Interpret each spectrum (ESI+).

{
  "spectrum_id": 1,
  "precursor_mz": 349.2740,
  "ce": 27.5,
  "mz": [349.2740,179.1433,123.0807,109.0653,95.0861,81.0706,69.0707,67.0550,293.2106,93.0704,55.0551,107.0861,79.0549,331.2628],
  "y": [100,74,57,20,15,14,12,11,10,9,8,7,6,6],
  "label": ["precursor","C12H19O+ loss of C10H18O2","C8H11O+","C7H9O+","C7H11+","C6H9+","C5H9+","C5H7+","","C7H9+","C4H7+","C8H11+","C6H7+",""]
}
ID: Tentatively 12,15-Epoxy-13,14-dimethyleicosa-10,12,14-trienoic acid, CCCCCc1oc(C=CCCCCCCCCC(=O)O)c(C)c1C or a related isomer (C22H36O3, [M+H]+). Class: Fatty Acyls. (p = 0.54).
Possible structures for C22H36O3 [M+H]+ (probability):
- 12,15-Epoxy-13,14-dimethyleicosa-10,12,14-trienoic acid, CCCCCc1oc(C=CCCCCCCCCC(=O)O)c(C)c1C 0.54
- something else 0.46

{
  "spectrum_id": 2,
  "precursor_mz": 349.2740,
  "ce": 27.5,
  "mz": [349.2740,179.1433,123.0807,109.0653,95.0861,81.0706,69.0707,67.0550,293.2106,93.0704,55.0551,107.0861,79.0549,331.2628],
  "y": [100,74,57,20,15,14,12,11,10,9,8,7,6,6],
  "label": ["precursor","C12H19O+ loss of C10H18O2","C8H11O+","C7H9O+","C7H11+","C6H9+","C5H9+","C5H7+","","C7H9+","C4H7+","C8H11+","C6H7+",""]
}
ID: Tentatively 12,15-Epoxy-13,14-dimethyleicosa-10,12,14-trienoic acid, CCCCCc1oc(C=CCCCCCCCCC(=O)O)c(C)c1C or a related isomer (C22H36O3, [M+H]+). Class: Fatty Acyls. (p = 0.54).
Possible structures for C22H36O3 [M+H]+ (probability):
- 12,15-Epoxy-13,14-dimethyleicosa-10,12,14-trienoic acid, CCCCCc1oc(C=CCCCCCCCCC(=O)O)c(C)c1C 0.54
- something else 0.46

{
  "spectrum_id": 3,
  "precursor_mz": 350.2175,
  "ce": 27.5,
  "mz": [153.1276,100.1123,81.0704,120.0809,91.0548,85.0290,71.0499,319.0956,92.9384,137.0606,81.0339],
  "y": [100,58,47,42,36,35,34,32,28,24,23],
  "label": ["C10H17O+ loss of C6H15NO6","","C6H9+","","C7H7+","C4H5O2+","C4H7O+","","","C8H9O2+","C5H5O+"]
}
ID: Tentative composition C16H32NO7+. (p = 0.87).

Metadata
Organism listed for the study: Arundina graminifolia
Instrument: Q Exactive
Dataset: Reference metabolome of Arundina graminifolia, several tissues, redundant spectra removed
